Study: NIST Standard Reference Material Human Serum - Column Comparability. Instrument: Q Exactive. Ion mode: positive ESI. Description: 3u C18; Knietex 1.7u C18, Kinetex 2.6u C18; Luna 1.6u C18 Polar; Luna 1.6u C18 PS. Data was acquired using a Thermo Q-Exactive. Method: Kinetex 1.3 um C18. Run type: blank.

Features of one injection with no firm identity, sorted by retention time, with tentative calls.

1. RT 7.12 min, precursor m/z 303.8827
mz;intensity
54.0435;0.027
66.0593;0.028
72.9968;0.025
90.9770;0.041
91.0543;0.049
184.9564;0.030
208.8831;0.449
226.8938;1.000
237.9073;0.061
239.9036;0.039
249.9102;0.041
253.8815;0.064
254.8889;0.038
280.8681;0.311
Likely inorganic or metal-containing ion. (p = 0.80)

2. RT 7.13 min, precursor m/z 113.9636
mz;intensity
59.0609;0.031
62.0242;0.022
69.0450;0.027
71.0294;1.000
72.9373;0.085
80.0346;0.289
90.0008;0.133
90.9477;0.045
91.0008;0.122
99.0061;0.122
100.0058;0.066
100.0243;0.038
Likely iron adduct ion: FeC2H4NO+. A better scan would help confirm this. (p = 0.91)

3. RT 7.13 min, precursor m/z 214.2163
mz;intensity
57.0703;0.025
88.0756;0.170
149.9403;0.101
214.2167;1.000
Likely formula C13H27NO ([M+H]+, ion C13H28NO+). (p = 0.79).
Assigned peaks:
  214.2167 = C13H28NO+ (precursor)
  88.0756 = C4H10NO+
  57.0703 = C4H9+

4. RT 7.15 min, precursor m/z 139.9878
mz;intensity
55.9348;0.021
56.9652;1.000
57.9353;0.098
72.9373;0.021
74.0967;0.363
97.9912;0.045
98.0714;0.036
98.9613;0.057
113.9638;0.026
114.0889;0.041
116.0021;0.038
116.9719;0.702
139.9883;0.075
Likely inorganic or metal-containing ion. (p = 0.80)

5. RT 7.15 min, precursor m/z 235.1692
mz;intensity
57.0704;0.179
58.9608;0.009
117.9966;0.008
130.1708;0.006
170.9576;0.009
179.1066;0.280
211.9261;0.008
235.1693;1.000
Tentatively 3,5-Ditert-butyl-4-hydroxybenzaldehyde, CC(C)(C)c1cc(C=O)cc(C(C)(C)C)c1O (C15H22O2, [M+H]+). (p = 0.69).
Chance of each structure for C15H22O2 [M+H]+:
  3,5-Ditert-butyl-4-hydroxybenzaldehyde, CC(C)(C)c1cc(C=O)cc(C(C)(C)C)c1O (0.69)
  3,5-Di-tert-butylsalicylaldehyde, CC(C)(C)c1cc(C=O)c(O)c(C(C)(C)C)c1 (0.19)
  3,5-Di-tert-butylbenzoic acid, CC(C)(C)c1cc(C(=O)O)cc(C(C)(C)C)c1 (0.03)
  none of these (0.09)
Assigned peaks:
  235.1693 = C15H23O2+ (precursor)
  179.1066 = C11H15O2+
  57.0704 = C4H9+

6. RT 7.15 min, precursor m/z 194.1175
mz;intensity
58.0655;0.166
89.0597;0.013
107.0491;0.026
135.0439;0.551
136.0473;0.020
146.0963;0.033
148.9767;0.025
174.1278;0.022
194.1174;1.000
Likely formula C11H16NO2 ([M]+, ion C11H16NO2+). (p = 0.87).
Chance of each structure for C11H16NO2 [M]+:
  (4-carboxyphenyl)methyl-trimethylazanium, C[N+](C)(C)Cc1ccc(C(=O)O)cc1 (0.56)
  (3-carboxyphenyl)methyl-trimethylazanium, C[N+](C)(C)Cc1cccc(C(=O)O)c1 (0.06)
  none of these (0.38)
Assigned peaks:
  194.1174 = C11H16NO2+ (precursor)
  146.0963 = C10H12N+
  135.0439 = C8H7O2+
  107.0491 = C7H7O+
  58.0655 = C3H8N+

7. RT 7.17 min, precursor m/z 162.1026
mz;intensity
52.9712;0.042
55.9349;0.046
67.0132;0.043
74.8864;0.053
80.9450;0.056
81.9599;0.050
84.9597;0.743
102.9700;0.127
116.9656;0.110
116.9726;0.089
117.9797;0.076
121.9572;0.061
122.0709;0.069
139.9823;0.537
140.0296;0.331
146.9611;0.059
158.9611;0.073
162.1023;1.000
Ion formula probably C9H12N3+. A better scan would help confirm this. Much of the strong signal is not assigned to this ion.

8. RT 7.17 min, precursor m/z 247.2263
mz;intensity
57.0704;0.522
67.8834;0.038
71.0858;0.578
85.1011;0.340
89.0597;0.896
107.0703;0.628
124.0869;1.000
The ion is C14H31O3+. Class: Organooxygen compounds. (p = 0.99).
Assigned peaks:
  107.0703 = C4H11O3+
  85.1011 = C6H13+
  71.0858 = C5H11+
  57.0704 = C4H9+
